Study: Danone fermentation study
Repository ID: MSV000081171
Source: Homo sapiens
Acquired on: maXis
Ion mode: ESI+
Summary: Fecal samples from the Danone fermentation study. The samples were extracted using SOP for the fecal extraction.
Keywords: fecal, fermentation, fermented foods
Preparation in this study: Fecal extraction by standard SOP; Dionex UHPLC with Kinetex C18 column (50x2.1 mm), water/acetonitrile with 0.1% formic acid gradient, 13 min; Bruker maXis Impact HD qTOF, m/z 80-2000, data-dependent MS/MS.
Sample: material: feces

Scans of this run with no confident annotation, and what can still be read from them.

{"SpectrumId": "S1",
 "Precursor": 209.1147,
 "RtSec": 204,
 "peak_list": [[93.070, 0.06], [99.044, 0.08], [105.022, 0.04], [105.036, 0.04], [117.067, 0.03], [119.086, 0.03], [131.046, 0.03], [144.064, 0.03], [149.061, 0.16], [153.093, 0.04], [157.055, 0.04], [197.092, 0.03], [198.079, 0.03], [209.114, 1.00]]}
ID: Ion formula probably C10H18NaO3+. A better scan would help confirm this.

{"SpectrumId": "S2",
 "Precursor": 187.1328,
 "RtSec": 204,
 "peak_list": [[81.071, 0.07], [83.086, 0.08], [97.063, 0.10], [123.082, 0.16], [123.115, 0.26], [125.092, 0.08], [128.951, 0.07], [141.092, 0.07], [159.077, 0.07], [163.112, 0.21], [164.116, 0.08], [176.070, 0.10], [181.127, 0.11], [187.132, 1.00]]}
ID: Ion formula probably C10H19O3+.

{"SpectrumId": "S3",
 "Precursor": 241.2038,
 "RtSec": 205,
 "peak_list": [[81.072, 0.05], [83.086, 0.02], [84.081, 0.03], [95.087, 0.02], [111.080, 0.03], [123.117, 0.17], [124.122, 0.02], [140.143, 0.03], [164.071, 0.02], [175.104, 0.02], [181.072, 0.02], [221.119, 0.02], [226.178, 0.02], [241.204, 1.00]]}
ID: By mass alone: 84.081 C5H10N+. No formula scored well. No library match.

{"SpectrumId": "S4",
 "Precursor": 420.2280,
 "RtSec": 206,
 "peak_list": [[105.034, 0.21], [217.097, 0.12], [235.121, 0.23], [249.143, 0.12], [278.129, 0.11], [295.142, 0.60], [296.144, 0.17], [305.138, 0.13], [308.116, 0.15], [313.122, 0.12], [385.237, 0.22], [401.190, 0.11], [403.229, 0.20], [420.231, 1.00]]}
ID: No formula scored well. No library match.

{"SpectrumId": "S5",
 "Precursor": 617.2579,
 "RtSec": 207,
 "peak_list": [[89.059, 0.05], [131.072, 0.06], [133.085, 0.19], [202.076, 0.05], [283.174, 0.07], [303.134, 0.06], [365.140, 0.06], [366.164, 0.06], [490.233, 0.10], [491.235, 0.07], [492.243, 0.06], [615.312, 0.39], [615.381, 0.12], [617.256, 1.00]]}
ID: Ion formula probably C30H42NaO12+. A better scan would help confirm this.

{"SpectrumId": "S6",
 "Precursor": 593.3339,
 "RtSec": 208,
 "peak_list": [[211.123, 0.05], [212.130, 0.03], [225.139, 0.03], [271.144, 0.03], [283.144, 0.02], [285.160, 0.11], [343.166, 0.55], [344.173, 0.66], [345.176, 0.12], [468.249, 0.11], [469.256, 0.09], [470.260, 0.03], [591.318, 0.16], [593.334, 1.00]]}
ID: C33H45N4O6+; most likely C33H44N4O6 as [M+H]+. No structure assigned. Likely class: Tetrapyrroles and derivatives.
Fragment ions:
- 211.123 C14H15N2+
- 225.139 C15H17N2+
- 271.144 C16H19N2O2+
- 285.160 C17H21N2O2+
- 343.166 C19H23N2O4+
- 344.173 C19H24N2O4+•
- 468.249 C26H34N3O5+
- 469.256 C28H37O6+
- 593.334 C33H45N4O6+ precursor
Possible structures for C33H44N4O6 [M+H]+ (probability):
- CCC1=C(C)C(=O)NC1CC1=NC(=Cc2[nH]c(CC3NC(=O)C(CC)C3C)c(C)c2CCC(=O)O)C(CCC(=O)O)=C1C (in silico) (0.12)
- CCC=C(C)C(Cc1[nH]c(C=C2N=C(CC3NC(=O)C(C)=C3CC)C(C)=C2CCC(=O)O)c(CCC(=O)O)c1C)NC=O (0.04)
- none of these (0.84)

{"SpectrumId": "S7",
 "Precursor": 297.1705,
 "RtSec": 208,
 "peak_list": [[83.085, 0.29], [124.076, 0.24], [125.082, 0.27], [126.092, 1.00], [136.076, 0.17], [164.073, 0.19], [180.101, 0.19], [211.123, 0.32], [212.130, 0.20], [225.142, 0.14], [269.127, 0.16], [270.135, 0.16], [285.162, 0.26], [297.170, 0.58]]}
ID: Candidate ion formulas, none certain: C17H21N4O+ (54% of fragment height). The first would be C17H20N4O as [M+H]+. If C17H21N4O+: main product ions: 211.123 C14H15N2+, 136.076 C8H10NO+, 126.092 C7H12NO+, 125.082 C5H9N4+, 124.076 C7H10NO+, 83.085 C6H11+. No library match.

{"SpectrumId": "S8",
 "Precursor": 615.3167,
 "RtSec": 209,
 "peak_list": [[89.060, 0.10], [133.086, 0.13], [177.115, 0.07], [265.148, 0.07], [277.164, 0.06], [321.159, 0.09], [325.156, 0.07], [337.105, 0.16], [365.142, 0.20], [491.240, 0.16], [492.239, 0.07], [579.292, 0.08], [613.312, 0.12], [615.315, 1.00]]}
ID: C33H44N4NaO6+; most likely C33H44N4O6 as [M+Na]+. No structure assigned. A better scan would help confirm this.
Fragment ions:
- 365.142 C14H22N4NaO6+
- 492.239 C29H34NO6+
Possible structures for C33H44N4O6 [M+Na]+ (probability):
- Urobilinogen, CCC1=C(C)C(Cc2[nH]c(Cc3[nH]c(CC4NC(=O)C(C)=C4CC)c(C)c3CCC(=O)O)c(CCC(=O)O)c2C)NC1=O (0.30)
- none of these (0.70)

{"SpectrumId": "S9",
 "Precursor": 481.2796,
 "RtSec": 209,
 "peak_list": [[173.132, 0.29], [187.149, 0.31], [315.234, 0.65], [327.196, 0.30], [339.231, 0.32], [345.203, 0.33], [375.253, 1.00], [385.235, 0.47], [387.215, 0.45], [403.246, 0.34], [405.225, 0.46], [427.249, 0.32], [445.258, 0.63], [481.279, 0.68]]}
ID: C26H41O8+; most likely C26H40O8 as [M+H]+. No structure assigned.
Fragment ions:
- 173.132 C13H17+
- 187.149 C14H19+
- 339.231 C23H31O2+
- 375.253 C23H35O4+
- 385.235 C24H33O4+ (loss of C2H8O4)
- 387.215 C23H31O5+ (loss of C3H10O3)
- 403.246 C24H35O5+ (loss of C2H6O3)
- 405.225 C23H33O6+ (loss of C3H8O2)
- 427.249 C26H35O5+ (loss of 3 H2O)
- 445.258 C26H37O6+ (loss of 2 H2O)
- 481.279 C26H41O8+ precursor

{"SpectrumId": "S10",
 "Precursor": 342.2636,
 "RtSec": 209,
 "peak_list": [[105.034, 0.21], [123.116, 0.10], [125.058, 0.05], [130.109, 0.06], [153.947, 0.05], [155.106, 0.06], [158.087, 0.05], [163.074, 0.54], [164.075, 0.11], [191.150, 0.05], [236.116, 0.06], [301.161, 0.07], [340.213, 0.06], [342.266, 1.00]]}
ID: Ion formula probably C19H36NO4+. This ion alone may not settle the call.

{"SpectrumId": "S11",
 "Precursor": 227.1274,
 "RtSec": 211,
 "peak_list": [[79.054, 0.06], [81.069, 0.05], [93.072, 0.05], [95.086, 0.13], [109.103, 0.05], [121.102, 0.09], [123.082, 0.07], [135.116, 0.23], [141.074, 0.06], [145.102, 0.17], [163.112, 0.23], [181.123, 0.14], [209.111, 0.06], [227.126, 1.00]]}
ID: The ion is C12H19O4+.

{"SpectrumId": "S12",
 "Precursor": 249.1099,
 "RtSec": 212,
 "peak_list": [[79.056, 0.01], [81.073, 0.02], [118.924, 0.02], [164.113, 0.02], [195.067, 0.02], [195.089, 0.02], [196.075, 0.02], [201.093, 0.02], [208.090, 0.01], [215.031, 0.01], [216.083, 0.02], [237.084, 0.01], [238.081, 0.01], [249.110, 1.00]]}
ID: Ion formula probably C12H18NaO4+. A better scan would help confirm this.

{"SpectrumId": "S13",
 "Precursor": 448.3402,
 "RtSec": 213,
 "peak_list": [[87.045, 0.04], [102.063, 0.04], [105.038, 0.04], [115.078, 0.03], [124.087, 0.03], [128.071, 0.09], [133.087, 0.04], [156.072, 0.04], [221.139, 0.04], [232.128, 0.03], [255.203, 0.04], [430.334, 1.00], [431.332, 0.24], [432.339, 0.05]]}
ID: Ion formula probably C27H46NO4+. A better scan would help confirm this.
Fragment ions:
- 128.071 C6H10NO2+
- 430.334 C27H44NO3+ (loss of H2O)

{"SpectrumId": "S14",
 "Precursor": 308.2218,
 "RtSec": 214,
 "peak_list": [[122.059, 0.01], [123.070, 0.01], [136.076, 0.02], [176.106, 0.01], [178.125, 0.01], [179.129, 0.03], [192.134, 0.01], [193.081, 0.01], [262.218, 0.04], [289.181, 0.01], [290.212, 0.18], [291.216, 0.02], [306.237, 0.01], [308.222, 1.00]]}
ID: C18H30NO3+; most likely C18H29NO3 as [M+H]+. No structure assigned. A better scan would help confirm this.
Fragment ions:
- 136.076 C8H10NO+
- 176.106 C11H14NO+
- 290.212 C18H28NO2+ (loss of H2O)
- 308.222 C18H30NO3+ precursor
Possible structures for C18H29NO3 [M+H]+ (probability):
- O=C(O)CC1(CN2CC3(CCCCC3)CC2=O)CCCCC1 (0.34)
- none of these (0.66)

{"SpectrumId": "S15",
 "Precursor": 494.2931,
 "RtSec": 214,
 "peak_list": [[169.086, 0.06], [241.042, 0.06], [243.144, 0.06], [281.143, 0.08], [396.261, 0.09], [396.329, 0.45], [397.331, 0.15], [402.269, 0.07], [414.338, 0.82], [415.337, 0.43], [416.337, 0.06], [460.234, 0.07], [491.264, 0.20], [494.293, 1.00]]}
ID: Ion formula probably C27H44NO5S+.
